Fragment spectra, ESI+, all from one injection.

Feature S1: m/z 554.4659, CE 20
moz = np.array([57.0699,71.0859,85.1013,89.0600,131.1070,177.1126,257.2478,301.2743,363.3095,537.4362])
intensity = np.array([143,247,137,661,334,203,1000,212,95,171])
annotation = ["C4H9+","C5H11+","C6H13+","","C7H15O2+","","C16H33O2+","C18H37O3+","","C29H61O8+ loss of NH3"]
Best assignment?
Tentatively CCCCCCCCCCCCCCCOCCOCCOCCOCCOCCOCCOCCO or a related isomer (C29H60O8, [M+NH4]+). Class: Organooxygen compounds.

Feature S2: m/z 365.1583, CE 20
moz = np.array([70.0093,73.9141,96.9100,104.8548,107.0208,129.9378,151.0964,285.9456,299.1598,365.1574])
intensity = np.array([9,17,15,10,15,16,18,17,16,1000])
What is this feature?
Ion formula probably C14H30KO8+. Another ion of the same compound would help confirm this.

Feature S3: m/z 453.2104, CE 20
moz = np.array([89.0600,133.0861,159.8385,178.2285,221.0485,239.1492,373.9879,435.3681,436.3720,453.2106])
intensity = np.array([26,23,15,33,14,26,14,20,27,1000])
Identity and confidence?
Ion formula C18H38KO10+; adduct and structure open. Another ion of the same compound would help confirm this.

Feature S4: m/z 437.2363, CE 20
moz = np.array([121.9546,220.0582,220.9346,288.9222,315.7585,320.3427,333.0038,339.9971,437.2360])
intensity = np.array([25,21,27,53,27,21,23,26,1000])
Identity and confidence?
Ion formula probably C18H38NaO10+. Another ion of the same compound would help confirm this.

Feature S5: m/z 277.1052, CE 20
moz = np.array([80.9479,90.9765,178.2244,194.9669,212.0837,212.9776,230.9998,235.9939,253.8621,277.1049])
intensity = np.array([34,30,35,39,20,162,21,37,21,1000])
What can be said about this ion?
Reads as inorganic or metal-containing ion.

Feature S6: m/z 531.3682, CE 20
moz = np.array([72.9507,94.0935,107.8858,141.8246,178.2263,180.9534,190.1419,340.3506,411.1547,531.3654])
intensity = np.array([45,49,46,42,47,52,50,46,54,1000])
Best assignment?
Ion formula probably C27H56KO7+. Another ion of the same compound would help confirm this.

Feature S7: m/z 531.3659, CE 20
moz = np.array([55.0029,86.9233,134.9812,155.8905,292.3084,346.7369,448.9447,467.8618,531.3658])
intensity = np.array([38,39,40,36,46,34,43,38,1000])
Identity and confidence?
Ion formula C27H56KO7+; adduct and structure open. Another ion of the same compound would help confirm this.

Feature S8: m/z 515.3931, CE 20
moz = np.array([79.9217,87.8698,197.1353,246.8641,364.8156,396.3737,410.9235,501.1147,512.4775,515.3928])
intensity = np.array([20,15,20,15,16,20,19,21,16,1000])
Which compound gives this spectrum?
Ion formula C27H56NaO7+; adduct and structure open. Another ion of the same compound would help confirm this.

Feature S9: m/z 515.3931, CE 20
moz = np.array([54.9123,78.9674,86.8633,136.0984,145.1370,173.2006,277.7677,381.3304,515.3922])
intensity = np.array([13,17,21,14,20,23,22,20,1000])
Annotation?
Ion formula C27H56NaO7+; adduct and structure open. Another ion of the same compound would help confirm this.

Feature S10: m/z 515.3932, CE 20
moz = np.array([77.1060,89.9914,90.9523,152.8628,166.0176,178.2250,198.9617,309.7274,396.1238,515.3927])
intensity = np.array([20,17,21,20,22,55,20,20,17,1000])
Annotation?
Ion formula C27H56NaO7+; adduct and structure open. Another ion of the same compound would help confirm this.

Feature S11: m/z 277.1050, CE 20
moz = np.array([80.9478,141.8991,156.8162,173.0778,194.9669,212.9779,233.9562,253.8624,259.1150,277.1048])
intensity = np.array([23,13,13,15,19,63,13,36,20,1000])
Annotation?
Reads as inorganic or metal-containing ion. This scan alone may not settle the call.

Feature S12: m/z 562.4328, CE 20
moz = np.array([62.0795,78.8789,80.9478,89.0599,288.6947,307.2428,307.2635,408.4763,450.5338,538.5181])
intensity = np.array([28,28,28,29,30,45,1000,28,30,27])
annotation = ["","","","","","C23H31+","C20H35O2+","","",""]
What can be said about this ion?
Ion formula probably C30H60NO8+. This scan alone may not settle the call.

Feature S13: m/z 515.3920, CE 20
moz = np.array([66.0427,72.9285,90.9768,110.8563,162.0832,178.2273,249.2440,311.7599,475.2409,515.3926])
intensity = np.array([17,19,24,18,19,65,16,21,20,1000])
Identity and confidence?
Ion formula C27H56NaO7+; adduct and structure open. Another ion of the same compound would help confirm this.

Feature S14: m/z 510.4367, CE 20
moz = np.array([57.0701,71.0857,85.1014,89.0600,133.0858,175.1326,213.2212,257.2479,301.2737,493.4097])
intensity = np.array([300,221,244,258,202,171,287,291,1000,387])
annotation = ["C4H9+","C5H11+","C6H13+","","","C9H19O3+","C14H29O+","C16H33O2+","","C27H57O7+ loss of NH3"]
Identity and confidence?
Likely formula C27H56O7 ([M+NH4]+, ion C27H60NO7+).

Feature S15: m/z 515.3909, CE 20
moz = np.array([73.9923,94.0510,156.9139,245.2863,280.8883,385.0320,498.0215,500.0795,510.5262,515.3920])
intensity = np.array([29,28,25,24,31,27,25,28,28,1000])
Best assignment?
Ion formula probably C27H56NaO7+. Another ion of the same compound would help confirm this.

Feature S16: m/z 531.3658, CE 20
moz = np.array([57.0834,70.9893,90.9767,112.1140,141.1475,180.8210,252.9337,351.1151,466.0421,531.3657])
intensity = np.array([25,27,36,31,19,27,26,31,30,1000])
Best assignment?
Ion formula C27H56KO7+; adduct and structure open. Another ion of the same compound would help confirm this.

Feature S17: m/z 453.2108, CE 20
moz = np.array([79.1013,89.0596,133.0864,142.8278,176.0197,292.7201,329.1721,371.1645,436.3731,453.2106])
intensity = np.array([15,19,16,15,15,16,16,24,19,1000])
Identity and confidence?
Ion formula C18H38KO10+; adduct and structure open. Another ion of the same compound would help confirm this.

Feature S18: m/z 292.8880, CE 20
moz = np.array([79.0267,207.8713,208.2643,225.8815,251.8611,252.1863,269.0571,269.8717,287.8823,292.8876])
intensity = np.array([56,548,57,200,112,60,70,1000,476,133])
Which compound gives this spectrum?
Reads as inorganic or metal-containing ion.

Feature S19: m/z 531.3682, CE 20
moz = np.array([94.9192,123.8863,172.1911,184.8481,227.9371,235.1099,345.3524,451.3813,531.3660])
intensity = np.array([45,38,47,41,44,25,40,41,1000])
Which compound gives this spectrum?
Ion formula probably C27H56KO7+. Another ion of the same compound would help confirm this.

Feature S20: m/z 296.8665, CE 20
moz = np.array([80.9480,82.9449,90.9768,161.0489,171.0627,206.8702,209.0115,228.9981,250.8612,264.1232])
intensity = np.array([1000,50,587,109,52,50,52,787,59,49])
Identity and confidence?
Reads as inorganic or metal-containing ion.

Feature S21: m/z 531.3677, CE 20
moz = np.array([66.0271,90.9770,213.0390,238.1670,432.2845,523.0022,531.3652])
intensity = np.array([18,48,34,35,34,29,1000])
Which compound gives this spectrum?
Ion formula probably C27H56KO7+. Another ion of the same compound would help confirm this.

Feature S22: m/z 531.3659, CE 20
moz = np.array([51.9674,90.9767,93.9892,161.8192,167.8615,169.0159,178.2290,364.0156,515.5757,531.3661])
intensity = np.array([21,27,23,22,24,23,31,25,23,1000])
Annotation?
Ion formula C27H56KO7+; adduct and structure open. Another ion of the same compound would help confirm this.

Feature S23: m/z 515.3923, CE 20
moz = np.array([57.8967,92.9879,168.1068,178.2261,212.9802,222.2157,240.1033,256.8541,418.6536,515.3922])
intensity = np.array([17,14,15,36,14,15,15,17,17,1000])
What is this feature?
Ion formula C27H56NaO7+; adduct and structure open. Another ion of the same compound would help confirm this.

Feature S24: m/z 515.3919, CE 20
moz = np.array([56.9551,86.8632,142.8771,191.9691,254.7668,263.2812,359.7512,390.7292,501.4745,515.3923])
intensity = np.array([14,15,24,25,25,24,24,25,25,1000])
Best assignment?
Ion formula C27H56NaO7+; adduct and structure open. Another ion of the same compound would help confirm this.

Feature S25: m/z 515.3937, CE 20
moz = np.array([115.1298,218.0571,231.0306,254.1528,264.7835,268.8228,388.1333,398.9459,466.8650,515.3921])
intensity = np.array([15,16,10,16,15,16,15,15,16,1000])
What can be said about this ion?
Ion formula C27H56NaO7+; adduct and structure open. Another ion of the same compound would help confirm this.

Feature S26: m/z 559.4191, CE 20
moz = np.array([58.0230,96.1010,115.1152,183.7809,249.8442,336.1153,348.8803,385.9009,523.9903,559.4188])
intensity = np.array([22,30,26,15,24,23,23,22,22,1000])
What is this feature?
Ion formula C29H60NaO8+; adduct and structure open. Another ion of the same compound would help confirm this.

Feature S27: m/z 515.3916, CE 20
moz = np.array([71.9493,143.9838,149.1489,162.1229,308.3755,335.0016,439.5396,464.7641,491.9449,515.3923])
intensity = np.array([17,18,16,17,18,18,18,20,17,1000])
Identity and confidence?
Ion formula C27H56NaO7+; adduct and structure open. Another ion of the same compound would help confirm this.

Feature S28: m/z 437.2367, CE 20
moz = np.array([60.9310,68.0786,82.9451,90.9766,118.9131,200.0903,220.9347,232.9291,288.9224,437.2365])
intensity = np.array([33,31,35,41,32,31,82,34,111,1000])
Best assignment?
Ion formula C18H38NaO10+; adduct and structure open. Another ion of the same compound would help confirm this.

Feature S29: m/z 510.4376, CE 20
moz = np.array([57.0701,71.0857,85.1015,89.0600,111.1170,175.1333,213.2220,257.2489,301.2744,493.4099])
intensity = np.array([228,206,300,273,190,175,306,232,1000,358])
annotation = ["C4H9+","C5H11+","C6H13+","","C8H15+","C9H19O3+","C14H29O+","C16H33O2+","","C27H57O7+ loss of NH3"]
Identity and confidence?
Likely formula C27H56O7 ([M+NH4]+, ion C27H60NO7+).

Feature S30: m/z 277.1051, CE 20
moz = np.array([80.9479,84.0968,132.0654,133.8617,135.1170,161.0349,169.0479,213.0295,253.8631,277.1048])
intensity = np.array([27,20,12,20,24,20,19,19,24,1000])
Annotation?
Reads as inorganic or metal-containing ion. This scan alone may not settle the call.

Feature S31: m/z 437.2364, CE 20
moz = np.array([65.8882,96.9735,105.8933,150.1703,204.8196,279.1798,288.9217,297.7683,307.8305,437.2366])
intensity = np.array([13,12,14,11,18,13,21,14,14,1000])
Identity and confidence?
Ion formula probably C18H38NaO10+. Another ion of the same compound would help confirm this.

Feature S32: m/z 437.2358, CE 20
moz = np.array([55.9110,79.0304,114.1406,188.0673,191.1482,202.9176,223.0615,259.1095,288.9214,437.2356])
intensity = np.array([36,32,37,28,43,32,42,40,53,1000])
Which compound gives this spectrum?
Ion formula probably C18H38NaO10+. Another ion of the same compound would help confirm this.

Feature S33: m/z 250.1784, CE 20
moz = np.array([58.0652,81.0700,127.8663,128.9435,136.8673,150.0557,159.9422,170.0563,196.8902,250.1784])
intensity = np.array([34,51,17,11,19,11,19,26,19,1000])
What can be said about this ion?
Small ions: 81.0700 C6H9+, 58.0652 C3H8N+. No confident formula. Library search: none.

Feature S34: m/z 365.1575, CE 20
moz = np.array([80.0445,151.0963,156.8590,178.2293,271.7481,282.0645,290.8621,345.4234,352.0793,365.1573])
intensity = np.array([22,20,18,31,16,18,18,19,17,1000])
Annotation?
Ion formula C14H30KO8+; adduct and structure open. Another ion of the same compound would help confirm this.

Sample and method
Study organism: Homo sapiens
Title: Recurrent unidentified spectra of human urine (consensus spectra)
